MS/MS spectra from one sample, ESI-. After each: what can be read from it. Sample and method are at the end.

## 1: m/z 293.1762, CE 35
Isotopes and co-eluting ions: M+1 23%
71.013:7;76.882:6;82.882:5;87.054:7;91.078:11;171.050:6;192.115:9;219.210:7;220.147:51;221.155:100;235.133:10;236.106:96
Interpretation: Assigned ions: 235.133 C14H19O3-, 221.155 C14H21O2-, 91.078 C4H11O2-, 71.013 C3H3O2-. [M-H]- of C17H26O4; a weak lead is CC(C)(C)C1=CC(O)(CCC(=O)O)C=C(C(C)(C)C)C1=O or something close to it. Elutes at 2.6 min.
Possible structures for C17H26O4 [M-H]- (probability): CC(C)(C)C1=CC(O)(CCC(=O)O)C=C(C(C)(C)C)C1=O: 0.34; 2-(3,5-ditert-butyl-4-hydroxyphenoxy)propanoic acid, CC(Oc1cc(C(C)(C)C)c(O)c(C(C)(C)C)c1)C(=O)O: 0.10; other: 0.56

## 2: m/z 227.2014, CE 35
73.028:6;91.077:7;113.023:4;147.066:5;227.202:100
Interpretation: Assigned ions: 91.077 C4H11O2-, 73.028 C3H5O2-. Ion formula probably C14H27O2-. The spectrum may be mixed. Elutes at 2.6 min.

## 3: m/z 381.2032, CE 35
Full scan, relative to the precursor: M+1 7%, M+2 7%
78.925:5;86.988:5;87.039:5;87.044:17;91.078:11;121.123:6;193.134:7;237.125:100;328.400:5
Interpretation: By mass alone: 91.078 C4H11O2-, 87.044 C4H7O2-. Formula candidates: C19H29N2O6- (64% of fragment height). Elutes at 2.7 min.

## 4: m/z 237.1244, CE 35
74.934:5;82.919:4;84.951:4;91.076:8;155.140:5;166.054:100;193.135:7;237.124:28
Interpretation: Formula candidates: C12H17N2O3- (64% of fragment height). If right, neutral C12H18N2O3, [M-H]-. If C12H17N2O3-: assigned ions: 193.135 C11H17N2O-, 91.076 C4H11O2-. The spectrum may be mixed. Elutes at 2.7 min.

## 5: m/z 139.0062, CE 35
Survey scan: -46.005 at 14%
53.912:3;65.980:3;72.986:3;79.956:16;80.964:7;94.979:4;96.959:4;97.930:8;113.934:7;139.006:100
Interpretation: Likely inorganic or metal-containing ion. Elutes at 2.8 min.

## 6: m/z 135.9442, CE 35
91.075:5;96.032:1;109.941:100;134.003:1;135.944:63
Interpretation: Likely inorganic or metal-containing ion. Elutes at 2.8 min.

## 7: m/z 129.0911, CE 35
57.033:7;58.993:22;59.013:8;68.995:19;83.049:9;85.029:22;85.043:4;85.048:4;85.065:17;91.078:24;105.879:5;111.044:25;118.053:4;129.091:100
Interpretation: Precursor loses C2H6O to 83.049. Fragment formulas: 91.078 C4H11O2-, 85.065 C5H9O-, 85.029 C4H5O2-. Likely formula C7H14O2 ([M-H]-, ion C7H13O2-). The spectrum may be mixed. Elutes at 2.9 min.
Possible structures for C7H14O2 [M-H]- (probability): 5-methylhexanoic acid, CC(C)CCCC(=O)O: 0.19; CCC(C)CCC(=O)O: 0.13; Heptanoate, CCCCCCC(=O)O: 0.07; CCCC(C)CC(=O)O: 0.03; 3,4-dimethyl valeric acid, CC(C)C(C)CC(=O)O: 0.03; other: 0.55

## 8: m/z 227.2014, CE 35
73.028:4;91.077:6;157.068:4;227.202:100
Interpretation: Main product ions: 91.077 C4H11O2-, 73.028 C3H5O2-. Ion formula probably C14H27O2-. The spectrum may be mixed. Elutes at 3.0 min.

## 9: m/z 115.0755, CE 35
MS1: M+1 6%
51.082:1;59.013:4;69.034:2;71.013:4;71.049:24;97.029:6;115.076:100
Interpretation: Precursor loses C4H8 to 59.013. Formula candidates: C6H11O2- (73% of fragment height). If right, neutral C6H12O2, [M-H]-. If C6H11O2-: assigned ions: 71.049 C4H7O-, 71.013 C3H3O2-, 69.034 C4H5O-, 59.013 C2H3O2-. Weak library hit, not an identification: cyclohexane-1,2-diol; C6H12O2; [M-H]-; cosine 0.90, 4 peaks. Elutes at 3.0 min.

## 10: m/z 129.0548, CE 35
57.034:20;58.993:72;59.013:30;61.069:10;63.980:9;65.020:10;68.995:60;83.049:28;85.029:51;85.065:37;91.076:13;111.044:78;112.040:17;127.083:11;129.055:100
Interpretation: Precursor loses H2O to 111.044, CO2 to 85.065, CH2O2 to 83.049. Peaks explained: 111.044 C6H7O2-, 85.029 C4H5O2-. Ion formula probably C6H9O3-. The spectrum may be mixed. Elutes at 3.0 min.

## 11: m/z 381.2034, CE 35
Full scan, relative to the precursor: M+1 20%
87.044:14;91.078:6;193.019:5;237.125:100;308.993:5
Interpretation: By mass alone: 91.078 C4H11O2-, 87.044 C4H7O2-. Formula candidates: C19H29N2O6- (89% of fragment height). Elutes at 3.1 min.

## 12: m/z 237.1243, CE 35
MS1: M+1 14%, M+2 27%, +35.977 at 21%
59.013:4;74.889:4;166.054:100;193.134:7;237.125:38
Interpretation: Peaks explained: 193.134 C11H17N2O-, 59.013 C2H3O2-. Likely formula C12H18N2O3 ([M-H]-, ion C12H17N2O3-). Elutes at 3.1 min.

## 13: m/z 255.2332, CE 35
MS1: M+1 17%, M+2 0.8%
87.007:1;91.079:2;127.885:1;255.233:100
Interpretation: Ion formula probably C16H31O2-. Elutes at 3.2 min.

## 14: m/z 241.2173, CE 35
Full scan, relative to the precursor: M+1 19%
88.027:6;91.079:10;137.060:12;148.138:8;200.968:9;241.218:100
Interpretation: Ion formula probably C15H29O2-. Elutes at 3.2 min.

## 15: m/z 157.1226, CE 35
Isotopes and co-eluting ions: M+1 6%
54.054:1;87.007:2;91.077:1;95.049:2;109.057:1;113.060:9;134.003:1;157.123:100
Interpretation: Formula candidates: C9H17O2- (56% of fragment height). If right, neutral C9H18O2, [M-H]-. If C9H17O2-: assigned ions: 113.060 C6H9O2-, 95.049 C6H7O-, 91.077 C4H11O2-. Elutes at 3.2 min.

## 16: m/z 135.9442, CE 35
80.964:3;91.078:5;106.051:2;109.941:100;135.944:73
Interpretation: Likely inorganic or metal-containing ion. Elutes at 3.2 min.

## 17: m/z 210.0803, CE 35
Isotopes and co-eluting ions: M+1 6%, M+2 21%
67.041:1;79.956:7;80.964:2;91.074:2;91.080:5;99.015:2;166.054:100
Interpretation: Formula candidates: C7H16NO4S- (76% of fragment height). If right, neutral C7H17NO4S, [M-H]-. Elutes at 3.3 min.

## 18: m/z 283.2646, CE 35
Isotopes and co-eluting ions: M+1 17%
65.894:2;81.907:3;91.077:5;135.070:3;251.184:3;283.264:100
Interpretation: Ion formula probably C18H35O2-. Elutes at 3.3 min.

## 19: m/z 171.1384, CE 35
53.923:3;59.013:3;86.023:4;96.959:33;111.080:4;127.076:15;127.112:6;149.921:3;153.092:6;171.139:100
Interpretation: Fragment formulas: 127.112 C8H15O-, 127.076 C7H11O2-. Likely formula C10H20O2 ([M-H]-, ion C10H19O2-). The spectrum may be mixed. Elutes at 3.4 min.

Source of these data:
Source: Mus musculus
Instrument: Thermo Q Exactive Orbitrap
Sample metadata: material: primary NK cells from spleen; treatment: IL-2 and IL-15 stimulation
Data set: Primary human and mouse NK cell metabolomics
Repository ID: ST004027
